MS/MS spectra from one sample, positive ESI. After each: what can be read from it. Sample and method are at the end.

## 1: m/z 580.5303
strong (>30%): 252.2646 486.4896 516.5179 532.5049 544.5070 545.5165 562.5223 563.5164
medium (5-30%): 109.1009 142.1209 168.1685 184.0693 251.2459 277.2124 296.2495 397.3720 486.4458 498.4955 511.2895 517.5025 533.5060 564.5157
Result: Tentative composition C36H70NO4+. (p = 0.54). Eluted at 501 s.
Annotated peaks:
562.5223 C36H68NO3+ (H2O lost)
544.5070 C36H66NO2+ (2 H2O lost)
532.5049 C35H66NO2+ (CH4O2 lost)
517.5025 C35H65O2+ (CH5NO2 lost)
516.5179 C35H66NO+ (CH2O2 + H2O lost)
486.4896 C30H64NO3+ (C6H6O lost)
486.4458 C29H60NO4+ (C7H10 lost)
277.2124 C18H29O2+
142.1209 C8H16NO+
109.1009 C8H13+

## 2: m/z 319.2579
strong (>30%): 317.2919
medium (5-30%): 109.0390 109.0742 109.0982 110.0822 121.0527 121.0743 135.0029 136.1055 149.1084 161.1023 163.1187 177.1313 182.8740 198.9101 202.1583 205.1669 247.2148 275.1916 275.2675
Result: Tentative composition C19H36NaO2+. This ion alone may not settle the call. Some main peaks are unassigned, so the spectrum may be mixed. Eluted at 506 s.

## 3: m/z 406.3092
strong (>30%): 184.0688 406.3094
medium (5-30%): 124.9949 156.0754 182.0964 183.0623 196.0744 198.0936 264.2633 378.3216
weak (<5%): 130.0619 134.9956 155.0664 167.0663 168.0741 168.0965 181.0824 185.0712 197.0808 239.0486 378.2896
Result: Tentative composition C28H40NO+. This ion alone may not settle the call. Eluted at 508 s.

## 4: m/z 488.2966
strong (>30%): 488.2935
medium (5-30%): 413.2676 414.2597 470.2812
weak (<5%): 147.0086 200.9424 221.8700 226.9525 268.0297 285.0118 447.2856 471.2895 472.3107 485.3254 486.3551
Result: [M+Na]+ of C26H43NO6; a weak lead is glycocholic acid, CC(CCC(=O)NCC(=O)O)C1CCC2C3C(O)CC4CC(O)CCC4(C)C3CC(O)C12C or something close to it. (p = 0.56). Eluted at 508 s.
Annotated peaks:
488.2935 C26H43NNaO6+ (precursor)
470.2812 C26H41NNaO5+ (H2O lost)
Structure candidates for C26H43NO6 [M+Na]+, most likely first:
glycocholic acid, CC(CCC(=O)NCC(=O)O)C1CCC2C3C(O)CC4CC(O)CCC4(C)C3CC(O)C12C 0.14
CC(CCC(=O)NCC(=O)O)C1CCC2C3CC(O)C4CC(O)CCC4(C)C3CC(O)C12C 0.05
CC(CCC(=O)O)C1CCC2C3C(O)CC4CC(OC(=O)CN)CCC4(C)C3CC(O)C12C 0.04
glycohyocholic acid, CC(CCC(=O)NCC(=O)O)C1CCC2C3C(O)C(O)C4CC(O)CCC4(C)C3CCC12C 0.03
not listed 0.74

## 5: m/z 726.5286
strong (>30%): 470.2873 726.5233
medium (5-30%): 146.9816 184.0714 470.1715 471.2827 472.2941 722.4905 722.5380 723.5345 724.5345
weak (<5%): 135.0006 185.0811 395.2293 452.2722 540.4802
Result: C42H73NNaO7+; most likely C42H73NO7 as [M+Na]+. No structure assigned. This ion alone may not settle the call. (p = 0.72). Eluted at 509 s.
Annotated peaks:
726.5233 C42H73NNaO7+ (precursor)
470.2873 C26H41NNaO5+
184.0714 C10H11NNaO+

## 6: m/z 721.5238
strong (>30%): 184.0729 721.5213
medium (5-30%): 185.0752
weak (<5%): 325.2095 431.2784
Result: Tentatively the lipid SM 36:6;O2 (C41H73N2O6P, [M+H]+). This scan alone may not settle the call. (p = 0.60). Eluted at 510 s.
Annotated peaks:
721.5213 C41H74N2O6P+ (precursor)
184.0729 C5H15NO4P+

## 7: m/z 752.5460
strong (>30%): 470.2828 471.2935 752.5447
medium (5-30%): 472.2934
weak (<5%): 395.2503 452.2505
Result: C44H75NNaO7+; most likely C44H75NO7 as [M+Na]+. No structure assigned. This scan alone may not settle the call. (p = 0.72). Eluted at 512 s.
Annotated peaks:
752.5447 C44H75NNaO7+ (precursor)
470.2828 C26H41NNaO5+
Structure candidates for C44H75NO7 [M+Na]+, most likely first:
CCCCCCCCC=CCCCCCCCC(=O)OC1CCC2(C)C(C1)CC(O)C1C2CC(O)C2(C)C(C(C)CCC(=O)NCC(=O)O)CCC12 (in silico) 0.10
CCCCCCCCC=CCCCCCCCC(=O)OC1CC2CC(O)CCC2(C)C2CC(O)C3(C)C(C(C)CCC(=O)NCC(=O)O)CCC3C12 (in silico) 0.04
not listed 0.86

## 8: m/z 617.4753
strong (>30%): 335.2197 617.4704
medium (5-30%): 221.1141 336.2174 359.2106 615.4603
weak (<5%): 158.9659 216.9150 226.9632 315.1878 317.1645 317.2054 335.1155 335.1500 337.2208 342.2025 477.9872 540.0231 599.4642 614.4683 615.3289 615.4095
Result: Tentative composition C38H65O6+. Eluted at 515 s.

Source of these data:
Source given for the study: animalia
Instrument: maXis
Preparation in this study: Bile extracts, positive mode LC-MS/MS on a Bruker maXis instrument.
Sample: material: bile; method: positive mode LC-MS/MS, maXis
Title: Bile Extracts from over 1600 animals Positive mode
Keywords: Bile Acids, Animals, Bile Salts
Repository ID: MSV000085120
